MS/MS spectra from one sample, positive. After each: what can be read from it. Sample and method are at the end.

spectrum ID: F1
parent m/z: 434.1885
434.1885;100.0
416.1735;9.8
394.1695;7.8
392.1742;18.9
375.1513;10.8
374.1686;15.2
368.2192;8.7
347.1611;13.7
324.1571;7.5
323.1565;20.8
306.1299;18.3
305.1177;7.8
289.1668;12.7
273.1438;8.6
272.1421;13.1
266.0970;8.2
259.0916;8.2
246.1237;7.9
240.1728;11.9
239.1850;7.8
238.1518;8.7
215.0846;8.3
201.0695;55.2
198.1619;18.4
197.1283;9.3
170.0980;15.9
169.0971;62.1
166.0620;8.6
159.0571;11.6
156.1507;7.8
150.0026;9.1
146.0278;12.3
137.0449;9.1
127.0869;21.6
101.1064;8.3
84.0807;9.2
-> Likely formula C17H31N5O4S2 ([M+H]+, ion C17H32N5O4S2+). This scan alone may not settle the call. tR 0.5 min.
Peaks: m/z 434.1885 C17H32N5O4S2+ precursor | m/z 375.1513 C15H27N4O3S2+ | m/z 374.1686 C15H28N5O2S2+ | m/z 347.1611 C13H25N5O4S+• | m/z 323.1565 C12H27N4O2S2+ | m/z 306.1299 C12H24N3O2S2+ | m/z 305.1177 C15H19N3O2S+• | m/z 273.1438 C13H25N2S2+ | m/z 272.1421 C12H22N3O2S+ | m/z 239.1850 C12H23N4O+ | m/z 238.1518 C7H20N5O4+ | m/z 197.1283 C10H17N2O2+ | m/z 169.0971 C8H13N2O2+ | m/z 166.0620 C9H10O3+• | m/z 146.0278 C5H8NO2S+ | m/z 127.0869 C6H11N2O+ | m/z 101.1064 C5H13N2+ | m/z 84.0807 C5H10N+

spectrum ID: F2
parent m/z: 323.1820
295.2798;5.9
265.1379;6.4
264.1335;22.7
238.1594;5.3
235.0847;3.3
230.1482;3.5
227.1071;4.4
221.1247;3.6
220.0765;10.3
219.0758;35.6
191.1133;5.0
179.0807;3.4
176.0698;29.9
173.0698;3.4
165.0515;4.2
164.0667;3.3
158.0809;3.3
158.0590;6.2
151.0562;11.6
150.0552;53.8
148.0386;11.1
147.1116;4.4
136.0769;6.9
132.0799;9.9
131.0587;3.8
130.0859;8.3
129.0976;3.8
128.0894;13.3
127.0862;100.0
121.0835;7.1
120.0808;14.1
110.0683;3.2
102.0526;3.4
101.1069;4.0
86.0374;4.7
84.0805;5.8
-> Low-mass fragments fit 132.0799 C9H10N+, 120.0808 C8H10N+, 84.0805 C5H10N+. No formula scored well. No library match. tR 0.6 min.

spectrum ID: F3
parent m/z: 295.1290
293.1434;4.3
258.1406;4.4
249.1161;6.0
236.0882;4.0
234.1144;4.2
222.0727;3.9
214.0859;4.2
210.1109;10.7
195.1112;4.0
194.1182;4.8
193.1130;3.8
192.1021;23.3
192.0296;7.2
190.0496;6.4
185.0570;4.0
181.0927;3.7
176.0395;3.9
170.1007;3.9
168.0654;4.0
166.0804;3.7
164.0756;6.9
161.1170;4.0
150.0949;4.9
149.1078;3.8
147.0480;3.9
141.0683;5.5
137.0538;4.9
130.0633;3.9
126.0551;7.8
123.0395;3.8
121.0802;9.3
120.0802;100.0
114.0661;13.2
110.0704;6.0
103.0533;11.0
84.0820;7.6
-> Likely formula C14H18N2O5 ([M+H]+, ion C14H19N2O5+). tR 0.8 min.
Ranked candidates for C14H18N2O5 [M+H]+: Glutamylphenylalanine, NC(CCC(=O)NC(Cc1ccccc1)C(=O)O)C(=O)O (0.07) | CC(O)C(=O)NC(Cc1ccccc1)C(=O)NCC(=O)O (in silico) (0.03) | CC(O)C(=O)NCC(=O)NC(Cc1ccccc1)C(=O)O (in silico) (0.03) | not listed (0.87)
Peaks: m/z 214.0859 C13H12NO2+ | m/z 210.1109 C11H16NO3+ | m/z 194.1182 C11H16NO2+ | m/z 192.1021 C11H14NO2+ | m/z 192.0296 C9H6NO4+ | m/z 190.0496 C10H8NO3+ | m/z 126.0551 C6H8NO2+ | m/z 120.0802 C8H10N+ | m/z 103.0533 C8H7+

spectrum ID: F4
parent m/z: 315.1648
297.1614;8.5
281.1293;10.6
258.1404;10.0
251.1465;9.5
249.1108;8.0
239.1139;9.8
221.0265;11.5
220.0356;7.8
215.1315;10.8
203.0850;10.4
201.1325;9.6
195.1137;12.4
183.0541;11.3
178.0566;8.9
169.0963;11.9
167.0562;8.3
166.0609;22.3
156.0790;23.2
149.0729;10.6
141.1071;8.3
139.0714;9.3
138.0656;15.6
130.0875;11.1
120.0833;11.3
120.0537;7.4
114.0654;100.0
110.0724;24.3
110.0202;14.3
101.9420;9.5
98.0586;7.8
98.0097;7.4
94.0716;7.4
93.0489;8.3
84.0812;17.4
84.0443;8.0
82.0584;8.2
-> Low-mass fragments fit 138.0656 C6H8N3O+, 114.0654 C4H8N3O+, 84.0812 C5H10N+, 84.0443 C4H6NO+. Possible markers: 84.0812 (lysine or pipecolate immonium). No formula scored well. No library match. tR 0.9 min.

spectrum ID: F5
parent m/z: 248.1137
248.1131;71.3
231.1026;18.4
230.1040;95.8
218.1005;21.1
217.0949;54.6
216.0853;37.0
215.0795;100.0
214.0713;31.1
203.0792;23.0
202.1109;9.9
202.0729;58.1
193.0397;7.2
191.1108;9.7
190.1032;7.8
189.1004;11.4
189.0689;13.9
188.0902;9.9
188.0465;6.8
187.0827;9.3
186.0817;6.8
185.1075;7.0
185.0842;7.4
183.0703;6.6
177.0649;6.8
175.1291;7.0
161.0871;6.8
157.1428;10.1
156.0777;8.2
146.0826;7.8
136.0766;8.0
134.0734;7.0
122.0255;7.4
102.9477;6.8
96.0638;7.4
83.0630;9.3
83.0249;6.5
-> Likely formula C11H13N5O2 ([M+H]+, ion C11H14N5O2+). tR 1.2 min.
Ranked candidates for C11H13N5O2 [M+H]+: CC(CO)c1cn2c3nc[nH]c3c(=O)n(C)c2n1 (in silico) (0.17) | not listed (0.83)
Peaks: m/z 248.1131 C11H14N5O2+ precursor | m/z 230.1040 C11H12N5O+ | m/z 217.0949 C10H11N5O+• | m/z 215.0795 C10H9N5O+• | m/z 214.0713 C10H8N5O+ | m/z 202.0729 C9H8N5O+ | m/z 189.1004 C9H11N5+• | m/z 177.0649 C9H9N2O2+ | m/z 83.0249 C3H3N2O+

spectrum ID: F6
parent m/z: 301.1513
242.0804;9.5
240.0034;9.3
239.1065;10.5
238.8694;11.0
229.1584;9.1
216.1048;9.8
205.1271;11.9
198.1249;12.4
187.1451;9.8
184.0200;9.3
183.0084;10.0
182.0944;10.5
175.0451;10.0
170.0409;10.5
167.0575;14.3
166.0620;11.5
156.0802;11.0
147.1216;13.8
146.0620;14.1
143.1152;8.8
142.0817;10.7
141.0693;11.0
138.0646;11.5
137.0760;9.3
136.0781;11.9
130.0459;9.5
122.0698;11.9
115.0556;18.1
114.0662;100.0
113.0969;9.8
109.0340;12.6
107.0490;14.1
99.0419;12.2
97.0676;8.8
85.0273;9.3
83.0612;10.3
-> Low-mass fragments fit 113.0969 C7H13O+, 83.0612 C4H7N2+. No formula scored well. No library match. tR 1.5 min.

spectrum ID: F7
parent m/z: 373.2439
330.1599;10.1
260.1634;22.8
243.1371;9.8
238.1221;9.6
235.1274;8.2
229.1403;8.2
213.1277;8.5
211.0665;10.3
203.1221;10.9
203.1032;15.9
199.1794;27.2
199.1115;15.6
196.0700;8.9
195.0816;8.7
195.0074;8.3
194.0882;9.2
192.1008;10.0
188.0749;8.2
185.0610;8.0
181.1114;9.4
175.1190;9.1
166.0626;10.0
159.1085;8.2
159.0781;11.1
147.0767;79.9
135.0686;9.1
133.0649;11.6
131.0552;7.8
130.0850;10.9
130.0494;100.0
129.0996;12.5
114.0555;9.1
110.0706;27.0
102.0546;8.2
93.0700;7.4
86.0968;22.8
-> [M+H]+ of C17H32N4O5; a weak lead is Ile-Ile-Gln, CCC(C)C(N)C(=O)NC(C(=O)NC(CCC(N)=O)C(=O)O)C(C)CC or something close to it. Class: Polypeptides. This scan alone may not settle the call. tR 1.6 min.
Ranked candidates for C17H32N4O5 [M+H]+: Leu-Leu-Gln, CC(C)CC(N)C(=O)NC(CC(C)C)C(=O)NC(CCC(N)=O)C(=O)O (0.11) | Ile-Ile-Gln, CCC(C)C(N)C(=O)NC(C(=O)NC(CCC(N)=O)C(=O)O)C(C)CC (0.08) | Leu-Ile-Gln, CCC(C)C(NC(=O)C(N)CC(C)C)C(=O)NC(CCC(N)=O)C(=O)O (0.07) | Ile-Leu-Gln, CCC(C)C(N)C(=O)NC(CC(C)C)C(=O)NC(CCC(N)=O)C(=O)O (0.07) | not listed (0.67)
Peaks: m/z 260.1634 C16H22NO2+ | m/z 235.1274 C9H19N2O5+ | m/z 213.1277 C15H17O+ | m/z 203.1032 C8H15N2O4+ | m/z 199.1794 C11H23N2O+ | m/z 199.1115 C14H15O+ | m/z 192.1008 C11H14NO2+ | m/z 175.1190 C6H15N4O2+ | m/z 159.0781 C9H9N3+• | m/z 147.0767 C5H11N2O3+ | m/z 133.0649 C9H9O+ | m/z 130.0494 C5H8NO3+ | m/z 114.0555 C5H8NO2+ | m/z 110.0706 C5H8N3+ | m/z 102.0546 C4H8NO2+ | m/z 93.0700 C7H9+ | m/z 86.0968 C5H12N+

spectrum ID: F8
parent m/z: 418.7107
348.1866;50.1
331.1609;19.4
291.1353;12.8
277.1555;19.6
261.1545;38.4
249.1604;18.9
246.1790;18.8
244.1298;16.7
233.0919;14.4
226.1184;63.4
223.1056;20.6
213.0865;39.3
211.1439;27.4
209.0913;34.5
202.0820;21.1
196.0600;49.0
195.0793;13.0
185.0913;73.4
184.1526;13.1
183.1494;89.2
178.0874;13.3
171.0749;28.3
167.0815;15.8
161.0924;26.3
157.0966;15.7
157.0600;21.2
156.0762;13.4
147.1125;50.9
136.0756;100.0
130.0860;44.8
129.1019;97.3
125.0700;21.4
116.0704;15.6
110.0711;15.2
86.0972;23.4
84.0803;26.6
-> Low-mass fragments fit 157.0600 C6H9N2O3+, 156.0762 C6H10N3O2+, 147.1125 C6H15N2O2+, 116.0704 C5H10NO2+, 86.0972 C5H12N+, 84.0803 C5H10N+. Possible markers: 86.0972 (leucine or isoleucine immonium), 84.0803 (lysine or pipecolate immonium). No formula scored well. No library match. tR 1.7 min.

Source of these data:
Source: Mus musculus
Instrument: impact
Genotype: ApoE knockout
Material: feces
Dataset: ApoE-Knockout Mice Hypoxia Antibiotics
